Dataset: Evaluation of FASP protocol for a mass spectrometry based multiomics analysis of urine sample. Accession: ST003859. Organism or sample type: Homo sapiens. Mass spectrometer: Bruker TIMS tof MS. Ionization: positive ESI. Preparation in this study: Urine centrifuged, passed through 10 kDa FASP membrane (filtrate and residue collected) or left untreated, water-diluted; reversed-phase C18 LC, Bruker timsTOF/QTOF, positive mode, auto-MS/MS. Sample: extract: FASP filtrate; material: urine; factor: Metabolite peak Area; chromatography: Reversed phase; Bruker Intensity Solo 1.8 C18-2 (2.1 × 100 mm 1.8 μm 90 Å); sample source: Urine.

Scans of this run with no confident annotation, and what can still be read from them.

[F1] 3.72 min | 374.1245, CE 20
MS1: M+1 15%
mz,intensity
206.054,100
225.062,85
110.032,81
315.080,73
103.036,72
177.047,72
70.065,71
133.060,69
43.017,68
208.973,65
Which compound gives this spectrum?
By mass alone: 70.065 C4H8N+, 43.017 C2H3O+. Possible markers: 70.065 (proline immonium).

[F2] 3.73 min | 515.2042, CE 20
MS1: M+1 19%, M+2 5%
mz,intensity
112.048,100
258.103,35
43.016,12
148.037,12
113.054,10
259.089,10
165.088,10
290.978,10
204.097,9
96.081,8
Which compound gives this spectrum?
By mass alone: 96.081 C6H10N+, 43.016 C2H3O+.

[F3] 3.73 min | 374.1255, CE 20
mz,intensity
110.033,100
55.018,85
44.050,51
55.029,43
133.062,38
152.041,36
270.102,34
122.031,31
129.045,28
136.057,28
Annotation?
By mass alone: 55.029 C2H3N2+, 55.018 C3H3O+, 44.050 C2H6N+.

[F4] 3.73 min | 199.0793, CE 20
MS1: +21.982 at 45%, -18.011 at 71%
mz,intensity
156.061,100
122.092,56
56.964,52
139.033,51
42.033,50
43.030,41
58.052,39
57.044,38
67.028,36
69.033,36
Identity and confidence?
Ion formula C7H11N4O3+; adduct and structure open. This scan alone may not settle the call.

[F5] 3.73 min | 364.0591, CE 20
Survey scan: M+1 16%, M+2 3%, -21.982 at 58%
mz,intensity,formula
188.029,100,
84.043,71,
42.033,61,C2H4N+
165.057,49,
43.022,44,
167.043,40,
46.064,38,C2H8N+
56.048,38,C3H6N+
207.110,34,
345.159,32,
Best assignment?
Best ion formula, uncertain: C14H15NNaO9+. This ion alone may not settle the call. (p = 0.55)

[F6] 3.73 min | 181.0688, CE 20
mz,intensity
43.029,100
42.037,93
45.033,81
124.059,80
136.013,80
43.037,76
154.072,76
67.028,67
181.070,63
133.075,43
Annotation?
Best ion formula, uncertain: C7H9N4O2+. This scan alone may not settle the call.

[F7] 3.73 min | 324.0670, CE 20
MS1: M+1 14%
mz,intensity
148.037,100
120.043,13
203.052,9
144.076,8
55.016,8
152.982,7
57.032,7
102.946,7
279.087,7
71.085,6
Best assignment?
Mass differences fit C6H8O6 to 148.037. By mass alone: 71.085 C5H11+, 57.032 C3H5O+, 55.016 C3H3O+.

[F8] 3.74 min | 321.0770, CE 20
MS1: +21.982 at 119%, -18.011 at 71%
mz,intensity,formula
43.017,100,C2H3O+
145.047,64,C6H9O4+
212.052,39,
56.048,29,
85.027,24,C4H5O2+
99.042,23,C5H7O2+
57.032,21,C3H5O+
45.033,20,C2H5O+
68.995,18,C3HO2+
84.043,15,
What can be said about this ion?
Best ion formula, uncertain: C12H17O10+. This scan alone may not settle the call. (p = 0.89)

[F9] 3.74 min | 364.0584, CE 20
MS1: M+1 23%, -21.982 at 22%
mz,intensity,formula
134.024,100,C7H4NO2+
148.049,66,
170.077,54,
55.933,51,
63.006,46,CH3O3+
188.024,46,
160.016,43,
148.037,42,
136.061,40,C4H10NO4+
347.129,40,
Best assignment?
Best ion formula, uncertain: C14H15NNaO9+. This ion alone may not settle the call. (p = 0.56)

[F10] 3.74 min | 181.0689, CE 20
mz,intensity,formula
124.052,100,
53.001,64,C3HO+
81.042,59,
58.029,57,C2H4NO+
154.047,57,
45.032,47,
42.033,46,C2H4N+
67.027,46,C3H3N2+
138.063,37,
125.051,35,
What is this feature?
Ion C7H9N4O2+, likely [M+H]+ of C7H8N4O2; structure open. This scan alone may not settle the call. (p = 0.81).
Candidates for C7H8N4O2 [M+H]+, with the chance of each: Theophylline, Cn1c(=O)c2[nH]cnc2n(C)c1=O (11%) | Paraxanthine, Cn1c(O)nc2ncn(C)c2c1=O (5%) | Theobromine, Cn1cnc2c1c(=O)[nH]c(=O)n2C (4%) | something else (80%)

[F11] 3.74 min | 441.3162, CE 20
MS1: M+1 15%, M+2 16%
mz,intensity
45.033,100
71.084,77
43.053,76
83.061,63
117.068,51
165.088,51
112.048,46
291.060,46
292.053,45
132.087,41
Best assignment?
By mass alone: 112.048 C4H6N3O+, 83.061 C4H7N2+, 71.084 C5H11+, 45.033 C2H5O+, 43.053 C3H7+.

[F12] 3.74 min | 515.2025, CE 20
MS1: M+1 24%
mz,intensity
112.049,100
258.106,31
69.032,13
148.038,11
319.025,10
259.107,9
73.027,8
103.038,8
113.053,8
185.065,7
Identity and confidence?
By mass alone: 103.038 C4H7O3+, 73.027 C3H5O2+.

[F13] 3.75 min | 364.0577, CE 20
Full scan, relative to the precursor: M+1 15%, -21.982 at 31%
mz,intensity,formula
188.029,100,
261.991,50,
130.976,40,
150.053,38,
216.123,38,
148.036,34,C6H7NNaO2+
204.081,33,
262.152,33,
199.964,31,
183.076,28,C11H12NaO+
Which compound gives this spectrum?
Best ion formula, uncertain: C14H15NNaO9+. This ion alone may not settle the call. (p = 0.55)

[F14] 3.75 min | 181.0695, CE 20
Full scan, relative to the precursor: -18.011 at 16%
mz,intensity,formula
42.033,100,C2H4N+
69.043,69,C3H5N2+
138.065,67,C6H8N3O+ (loss of HNCO)
44.049,57,C2H6N+
124.048,57,C5H6N3O+ (loss of C2H3NO)
150.031,54,
136.071,50,
55.018,41,C3H3O+
40.977,13,
45.008,13,
What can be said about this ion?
Ion C7H9N4O2+, likely [M+H]+ of C7H8N4O2; structure open. (p = 0.87).
Candidates for C7H8N4O2 [M+H]+, with the chance of each: Theophylline, Cn1c(=O)c2[nH]cnc2n(C)c1=O (14%) | Paraxanthine, Cn1c(O)nc2ncn(C)c2c1=O (6%) | Theobromine, Cn1cnc2c1c(=O)[nH]c(=O)n2C (5%) | something else (75%)

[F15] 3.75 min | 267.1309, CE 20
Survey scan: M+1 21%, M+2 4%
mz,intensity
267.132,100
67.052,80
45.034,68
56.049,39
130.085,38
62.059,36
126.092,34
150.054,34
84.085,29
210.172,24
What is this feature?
By mass alone: 62.059 C2H8NO+, 56.049 C3H6N+, 45.034 C2H5O+. Candidate ion formulas, none certain: C13H19N2O4+ 0.40.
